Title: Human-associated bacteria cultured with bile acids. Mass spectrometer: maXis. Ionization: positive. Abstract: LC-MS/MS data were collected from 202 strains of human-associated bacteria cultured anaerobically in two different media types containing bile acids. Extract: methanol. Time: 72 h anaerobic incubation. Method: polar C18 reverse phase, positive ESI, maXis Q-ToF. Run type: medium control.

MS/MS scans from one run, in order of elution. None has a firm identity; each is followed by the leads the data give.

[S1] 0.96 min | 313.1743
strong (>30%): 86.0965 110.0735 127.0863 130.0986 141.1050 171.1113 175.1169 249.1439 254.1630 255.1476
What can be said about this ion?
Small ions: 86.0965 C5H12N+. Possible markers: 86.0965 (leucine or isoleucine immonium).

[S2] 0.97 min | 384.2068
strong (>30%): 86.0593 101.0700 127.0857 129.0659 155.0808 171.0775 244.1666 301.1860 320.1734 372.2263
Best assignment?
Small ions: 101.0700 C4H9N2O+, 86.0593 C4H8NO+.

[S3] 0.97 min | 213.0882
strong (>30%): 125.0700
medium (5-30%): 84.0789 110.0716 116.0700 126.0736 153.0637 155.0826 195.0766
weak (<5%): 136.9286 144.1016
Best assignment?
C9H13N2O4+; most likely C9H12N2O4 as [M+H]+. No structure assigned. A better scan would help confirm this.
Candidates for C9H12N2O4 [M+H]+, with the chance of each: O=C(O)CC1NC(=O)C2CCCN2C1=O (0.43); something else (0.57)
Assigned peaks: 195.0766 C9H11N2O3+ loss of H2O; 125.0700 C6H9N2O+ loss of C3H4O3; 116.0700 C5H10NO2+ loss of C4H3NO2

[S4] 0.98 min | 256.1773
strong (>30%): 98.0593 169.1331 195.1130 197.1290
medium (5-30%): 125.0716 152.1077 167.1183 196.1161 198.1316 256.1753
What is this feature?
Best ion formula, uncertain: C11H22N5O2+.
Candidates for C11H21N5O2 [M+H]+, with the chance of each: CC(C)C1NC(=O)C(CCCNC(=N)N)NC1=O (in silico) (0.16); something else (0.84)
Assigned peaks: 256.1753 C11H22N5O2+ precursor; 197.1290 C10H17N2O2+ loss of CH5N3; 195.1130 C10H15N2O2+ loss of CH7N3; 169.1331 C9H17N2O+ loss of C2H5N3O; 167.1183 C9H15N2O+ loss of C2H7N3O; 152.1077 C9H14NO+; 125.0716 C6H9N2O+; 98.0593 C5H8NO+

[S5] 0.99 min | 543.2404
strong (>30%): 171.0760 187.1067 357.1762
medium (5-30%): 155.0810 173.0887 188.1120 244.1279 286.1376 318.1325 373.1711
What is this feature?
C22H35N6O10+; most likely C22H34N6O10 as [M+H]+. No structure assigned. A better scan would help confirm this.
Assigned peaks: 373.1711 C15H25N4O7+; 318.1325 C17H20NO5+; 244.1279 C10H18N3O4+; 187.1067 C8H15N2O3+; 171.0760 C7H11N2O3+; 155.0810 C7H11N2O2+

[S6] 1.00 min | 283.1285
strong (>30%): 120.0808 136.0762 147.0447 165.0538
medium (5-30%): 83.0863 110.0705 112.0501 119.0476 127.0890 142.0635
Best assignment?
C13H19N2O5+; most likely C13H18N2O5 as [M+H]+. No structure assigned. Likely class: Carboxylic acids and derivatives.
Candidates, with the chance of each: Thr-Tyr, CC(O)C(N)C(=O)NC(Cc1ccc(O)cc1)C(=O)O as [M+H]+ (0.14); 3-(4-hydroxyphenyl)-2-(3-oxobutanoylamino)propanoic acid, CC(=O)CC(=O)NC(Cc1ccc(O)cc1)C(=O)O as [M+NH4]+ (in silico) (0.06); tyrosylthreonine, CC(O)C(NC(=O)C(N)Cc1ccc(O)cc1)C(=O)O as [M+H]+ (0.03); something else (0.77)
Assigned peaks: 165.0538 C9H9O3+; 147.0447 C9H7O2+; 136.0762 C8H10NO+; 120.0808 C8H10N+; 83.0863 C6H11+

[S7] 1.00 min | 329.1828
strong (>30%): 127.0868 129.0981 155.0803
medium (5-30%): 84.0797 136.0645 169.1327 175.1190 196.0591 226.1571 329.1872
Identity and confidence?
Best ion formula, uncertain: C14H25N4O5+. A better scan would help confirm this.
Assigned peaks: 175.1190 C6H15N4O2+; 169.1327 C9H17N2O+; 155.0803 C7H11N2O2+; 127.0868 C6H11N2O+; 84.0797 C5H10N+

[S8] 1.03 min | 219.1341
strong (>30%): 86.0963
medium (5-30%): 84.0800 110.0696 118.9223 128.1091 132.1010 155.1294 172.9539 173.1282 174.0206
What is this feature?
C9H19N2O4+; most likely C9H18N2O4 as [M+H]+. No structure assigned. Likely class: Carboxylic acids and derivatives.
Assigned peaks: 173.1282 C8H17N2O2+ loss of CH2O2; 132.1010 C6H14NO2+ loss of C3H5NO2; 86.0963 C5H12N+; 84.0800 C5H10N+

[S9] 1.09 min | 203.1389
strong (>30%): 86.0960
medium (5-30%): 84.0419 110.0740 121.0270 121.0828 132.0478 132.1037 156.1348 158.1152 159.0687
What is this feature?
C9H19N2O3+; most likely C9H18N2O3 as [M+H]+. No structure assigned. Likely class: Carboxylic acids and derivatives.
Candidates for C9H18N2O3 [M+H]+, with the chance of each: Ala-Ile, CCC(C)C(NC(=O)C(C)N)C(=O)O (0.07); Leu-ala, CC(C)CC(N)C(=O)NC(C)C(=O)O (0.05); Ala-Leu, CC(C)CC(NC(=O)C(C)N)C(=O)O (0.04); something else (0.84)
Assigned peaks: 86.0960 C5H12N+

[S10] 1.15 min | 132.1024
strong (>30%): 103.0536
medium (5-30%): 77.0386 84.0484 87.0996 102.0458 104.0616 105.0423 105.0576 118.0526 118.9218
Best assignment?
Best ion formula, uncertain: C6H14NO2+. Much of the strong signal is not assigned to this ion.

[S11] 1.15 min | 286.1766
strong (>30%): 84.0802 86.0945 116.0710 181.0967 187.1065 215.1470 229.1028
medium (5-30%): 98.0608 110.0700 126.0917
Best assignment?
Ion formula C13H24N3O4+; adduct and structure open. A better scan would help confirm this. Much of the strong signal is not assigned to this ion.

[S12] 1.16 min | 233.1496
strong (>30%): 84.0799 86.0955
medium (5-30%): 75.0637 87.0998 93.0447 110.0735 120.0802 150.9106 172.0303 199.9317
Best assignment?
C10H21N2O4+; most likely C10H20N2O4 as [M+H]+. No structure assigned.
Assigned peaks: 120.0802 C8H10N+; 93.0447 C5H5N2+; 86.0955 C5H12N+; 84.0799 C5H10N+

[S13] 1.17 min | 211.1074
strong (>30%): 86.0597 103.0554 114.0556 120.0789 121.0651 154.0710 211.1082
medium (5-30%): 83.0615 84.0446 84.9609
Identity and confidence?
Best ion formula, uncertain: C10H15N2O3+.

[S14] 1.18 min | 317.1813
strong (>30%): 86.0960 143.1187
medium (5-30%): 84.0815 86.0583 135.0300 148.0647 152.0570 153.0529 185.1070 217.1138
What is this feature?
C13H25N4O5+; most likely C13H24N4O5 as [M+H]+. No structure assigned. A better scan would help confirm this.
Candidates for C13H24N4O5 [M+H]+, with the chance of each: Gly-Leu-Gln, CC(C)CC(NC(=O)CN)C(=O)NC(CCC(N)=O)C(=O)O (0.12); Gly-Ile-Gln, CCC(C)C(NC(=O)CN)C(=O)NC(CCC(N)=O)C(=O)O (0.09); something else (0.79)
Assigned peaks: 185.1070 C12H13N2+; 152.0570 C7H8N2O2+•; 135.0300 C5H3N4O+; 86.0960 C5H12N+; 84.0815 C5H10N+

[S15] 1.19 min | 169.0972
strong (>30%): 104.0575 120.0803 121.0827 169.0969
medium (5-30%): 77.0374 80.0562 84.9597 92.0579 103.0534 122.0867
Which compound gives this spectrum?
Best ion formula, uncertain: C8H13N2O2+.

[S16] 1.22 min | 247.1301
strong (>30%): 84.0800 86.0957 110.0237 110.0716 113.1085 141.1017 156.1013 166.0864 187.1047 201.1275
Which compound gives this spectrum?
[M+H]+ of C10H18N2O5; a weak lead is aspartylleucine, CC(C)CC(NC(=O)C(N)CC(=O)O)C(=O)O or something close to it.
Candidates for C10H18N2O5 [M+H]+, with the chance of each: aspartylleucine, CC(C)CC(NC(=O)C(N)CC(=O)O)C(=O)O (0.56); Asp-Ile, CCC(C)C(NC(=O)C(N)CC(=O)O)C(=O)O (0.04); something else (0.40)
Assigned peaks: 166.0864 C9H12NO2+ loss of CH7NO3; 156.1013 C8H14NO2+ loss of C2H5NO3; 141.1017 C7H13N2O+; 110.0237 C5H4NO2+; 86.0957 C5H12N+; 84.0800 C5H10N+

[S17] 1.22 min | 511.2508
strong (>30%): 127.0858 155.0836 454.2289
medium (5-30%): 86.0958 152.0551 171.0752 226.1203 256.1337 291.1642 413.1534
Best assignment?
[M+H]+ of C22H34N6O8; a weak lead is CC(NC(=O)C1CCCN1C(=O)CNC(=O)C1CC(O)CN1C(=O)C1CCCN1C(=O)CN)C(=O)O or something close to it. A better scan would help confirm this.
Candidates for C22H34N6O8 [M+H]+, with the chance of each: CC(NC(=O)C1CCCN1C(=O)CNC(=O)C1CC(O)CN1C(=O)C1CCCN1C(=O)CN)C(=O)O (0.62); something else (0.38)
Assigned peaks: 454.2289 C20H32N5O7+ loss of C2H3NO; 413.1534 C16H23N5O8+•; 291.1642 C11H23N4O5+; 256.1337 C16H18NO2+; 171.0752 C7H11N2O3+; 152.0551 C4H10NO5+; 127.0858 C6H11N2O+; 86.0958 C5H12N+

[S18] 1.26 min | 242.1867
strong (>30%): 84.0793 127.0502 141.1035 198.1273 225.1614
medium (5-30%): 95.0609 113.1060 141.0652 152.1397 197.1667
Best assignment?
Best ion formula, uncertain: C12H24N3O2+. A better scan would help confirm this.

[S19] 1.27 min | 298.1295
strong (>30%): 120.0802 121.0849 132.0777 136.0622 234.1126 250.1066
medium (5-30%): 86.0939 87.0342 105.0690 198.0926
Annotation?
C14H20NO6+; most likely C14H19NO6 as [M+H]+. No structure assigned. A better scan would help confirm this.
Candidates for C14H19NO6 [M+H]+, with the chance of each: O=C(O)C(Cc1ccccc1)NCC(=O)C(O)C(O)CO (0.16); O=C(O)C(Cc1ccccc1)NCC1(O)OCC(O)C1O (0.12); something else (0.72)
Assigned peaks: 250.1066 C13H16NO4+ loss of CH4O2; 234.1126 C13H16NO3+ loss of CH2O2 + H2O; 121.0849 C5H13O3+; 120.0802 C8H10N+; 105.0690 C8H9+

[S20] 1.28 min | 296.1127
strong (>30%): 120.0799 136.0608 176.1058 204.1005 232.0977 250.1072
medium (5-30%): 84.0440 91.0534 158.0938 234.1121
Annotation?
[M+H]+ of C14H17NO6; a weak lead is 2-[[(1R)-1-carboxy-2-phenylethyl]amino]pentanedioic acid, O=C(O)CCC(NC(Cc1ccccc1)C(=O)O)C(=O)O or something close to it.
Candidates for C14H17NO6 [M+H]+, with the chance of each: 2-[[(1R)-1-carboxy-2-phenylethyl]amino]pentanedioic acid, O=C(O)CCC(NC(Cc1ccccc1)C(=O)O)C(=O)O (0.28); something else (0.72)
Assigned peaks: 250.1072 C13H16NO4+ loss of CH2O2; 234.1121 C13H16NO3+ loss of CH2O3; 232.0977 C13H14NO3+ loss of CH2O2 + H2O; 204.1005 C12H14NO2+ loss of C2H4O4; 176.1058 C11H14NO+; 136.0608 C4H10NO4+; 120.0799 C8H10N+; 91.0534 C7H7+; 84.0440 C4H6NO+

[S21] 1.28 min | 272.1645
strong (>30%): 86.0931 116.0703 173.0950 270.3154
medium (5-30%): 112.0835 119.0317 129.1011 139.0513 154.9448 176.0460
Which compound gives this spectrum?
Best ion formula, uncertain: C17H22NO2+. Much of the strong signal is not assigned to this ion.

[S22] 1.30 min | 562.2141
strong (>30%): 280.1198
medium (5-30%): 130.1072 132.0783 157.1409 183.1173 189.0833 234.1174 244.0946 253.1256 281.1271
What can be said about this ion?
Best ion formula, uncertain: C24H36NO14+. A better scan would help confirm this.

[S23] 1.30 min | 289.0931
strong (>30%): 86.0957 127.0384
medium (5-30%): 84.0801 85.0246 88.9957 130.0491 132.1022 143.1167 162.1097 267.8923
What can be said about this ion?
Small ions: 132.1022 C6H14NO2+, 130.0491 C5H8NO3+, 86.0957 C5H12N+, 84.0801 C5H10N+. Possible markers: 86.0957 (leucine or isoleucine immonium).

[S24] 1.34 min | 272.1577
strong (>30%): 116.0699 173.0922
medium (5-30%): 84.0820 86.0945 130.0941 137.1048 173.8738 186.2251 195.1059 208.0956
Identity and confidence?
Small ions: 116.0699 C5H10NO2+.

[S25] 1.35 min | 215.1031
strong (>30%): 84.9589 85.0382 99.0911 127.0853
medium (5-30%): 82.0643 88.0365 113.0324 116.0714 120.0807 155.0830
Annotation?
Best ion formula, uncertain: C9H15N2O4+.

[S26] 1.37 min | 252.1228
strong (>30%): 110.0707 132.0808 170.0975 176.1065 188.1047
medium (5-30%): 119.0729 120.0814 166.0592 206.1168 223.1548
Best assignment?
C13H18NO4+; most likely C13H17NO4 as [M+H]+. No structure assigned.

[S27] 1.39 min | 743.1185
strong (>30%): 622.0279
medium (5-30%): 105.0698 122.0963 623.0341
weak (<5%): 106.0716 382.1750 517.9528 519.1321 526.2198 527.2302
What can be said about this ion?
Small ions: 122.0963 C8H12N+, 105.0698 C8H9+.

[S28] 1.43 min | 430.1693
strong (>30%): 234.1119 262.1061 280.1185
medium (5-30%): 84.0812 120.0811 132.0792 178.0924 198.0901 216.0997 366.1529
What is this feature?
C19H28NO10+; most likely C19H27NO10 as [M+H]+. No structure assigned. A better scan would help confirm this.
Assigned peaks: 366.1529 C18H24NO7+ loss of CH2O2 + H2O; 280.1185 C14H18NO5+; 262.1061 C14H16NO4+; 234.1119 C13H16NO3+; 198.0901 C13H12NO+; 120.0811 C8H10N+; 84.0812 C5H10N+

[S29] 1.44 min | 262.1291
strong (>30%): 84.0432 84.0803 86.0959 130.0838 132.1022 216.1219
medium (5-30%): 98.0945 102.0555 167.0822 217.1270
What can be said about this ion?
C11H20NO6+; most likely C11H19NO6 as [M+H]+. No structure assigned.

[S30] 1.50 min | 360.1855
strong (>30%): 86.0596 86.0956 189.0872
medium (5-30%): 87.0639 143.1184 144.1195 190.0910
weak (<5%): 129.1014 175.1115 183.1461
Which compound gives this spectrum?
Small ions: 143.1184 C7H15N2O+, 86.0956 C5H12N+, 86.0596 C4H8NO+. Possible markers: 86.0956 (leucine or isoleucine immonium).

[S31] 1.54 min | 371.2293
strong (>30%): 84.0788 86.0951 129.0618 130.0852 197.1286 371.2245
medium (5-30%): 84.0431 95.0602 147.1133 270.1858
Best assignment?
Ion formula C17H31N4O5+; adduct and structure open.

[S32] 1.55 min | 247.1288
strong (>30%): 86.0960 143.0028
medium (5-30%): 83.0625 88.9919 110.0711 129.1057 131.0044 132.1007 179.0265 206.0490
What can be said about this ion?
Ion formula C10H19N2O5+; adduct and structure open. A better scan would help confirm this. Much of the strong signal is not assigned to this ion.

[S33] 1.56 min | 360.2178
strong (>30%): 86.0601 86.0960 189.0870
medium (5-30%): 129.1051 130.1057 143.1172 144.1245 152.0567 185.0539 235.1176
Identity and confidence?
Best ion formula, uncertain: C21H30NO4+. A better scan would help confirm this. Much of the strong signal is not assigned to this ion.

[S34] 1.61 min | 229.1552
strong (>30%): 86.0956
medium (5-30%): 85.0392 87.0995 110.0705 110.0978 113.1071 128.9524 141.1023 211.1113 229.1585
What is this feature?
C11H21N2O3+; most likely C11H20N2O3 as [M+H]+. No structure assigned. A better scan would help confirm this.
Assigned peaks: 141.1023 C7H13N2O+ loss of C4H8O2; 113.1071 C6H13N2+; 86.0956 C5H12N+; 85.0392 C3H5N2O+
